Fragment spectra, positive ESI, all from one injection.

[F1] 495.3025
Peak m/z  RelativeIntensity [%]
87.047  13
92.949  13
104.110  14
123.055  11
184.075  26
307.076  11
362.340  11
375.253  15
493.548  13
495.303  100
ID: Low-mass fragments fit 104.110 C5H14NO+. Possible markers: 104.110 (choline). No confident formula. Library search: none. It comes off at 4.8 min.

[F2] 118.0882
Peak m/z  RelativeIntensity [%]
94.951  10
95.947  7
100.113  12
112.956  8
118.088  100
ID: Ion formula probably C5H12NO2+. A better scan would help confirm this. It comes off at 4.8 min.

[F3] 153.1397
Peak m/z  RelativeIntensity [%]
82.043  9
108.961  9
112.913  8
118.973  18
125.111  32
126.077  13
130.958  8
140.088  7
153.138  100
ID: Composition C9H17N2+; not identified further. A better scan would help confirm this. It comes off at 4.6 min.

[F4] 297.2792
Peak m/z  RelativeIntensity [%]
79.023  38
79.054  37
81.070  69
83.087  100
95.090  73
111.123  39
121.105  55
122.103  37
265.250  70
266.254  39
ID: Likely formula C19H36O2 ([M+H]+, ion C19H37O2+). Some main peaks are unassigned, so the spectrum may be mixed. It comes off at 4.7 min.

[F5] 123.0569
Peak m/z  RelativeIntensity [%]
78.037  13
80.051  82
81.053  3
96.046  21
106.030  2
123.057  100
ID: Likely Nicotinamide, NC(=O)c1cccnc1 (C6H6N2O, [M+H]+). Likely class: Pyridines and derivatives. A better scan would help confirm this. (p = 0.77). It comes off at 4.5 min.
Annotated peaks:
78.037 C5H4N+ loss of CH3NO
80.051 C5H6N+ loss of HNCO
96.046 C5H6NO+ loss of HCN
123.057 C6H7N2O+ (precursor)
Candidates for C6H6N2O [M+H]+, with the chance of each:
Nicotinamide, NC(=O)c1cccnc1, p=77%
not listed, p=23%

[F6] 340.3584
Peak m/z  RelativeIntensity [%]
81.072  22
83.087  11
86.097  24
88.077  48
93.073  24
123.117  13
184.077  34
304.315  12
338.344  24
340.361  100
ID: Ion formula probably C22H46NO+. A better scan would help confirm this. It comes off at 4.7 min.

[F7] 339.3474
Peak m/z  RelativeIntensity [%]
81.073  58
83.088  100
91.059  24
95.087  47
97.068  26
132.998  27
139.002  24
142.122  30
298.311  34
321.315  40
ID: Ion formula probably C22H44NO+. The selected precursor is its M+1 isotope peak. It comes off at 4.6 min.

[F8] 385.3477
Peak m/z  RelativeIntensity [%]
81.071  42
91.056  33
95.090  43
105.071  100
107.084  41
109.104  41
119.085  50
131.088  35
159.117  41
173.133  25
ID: Low-mass fragments fit 109.104 C8H13+. No confident formula. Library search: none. It comes off at 4.5 min.

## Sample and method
Organism: Mus musculus
MS platform: maXis
Material: heart tissue
Health: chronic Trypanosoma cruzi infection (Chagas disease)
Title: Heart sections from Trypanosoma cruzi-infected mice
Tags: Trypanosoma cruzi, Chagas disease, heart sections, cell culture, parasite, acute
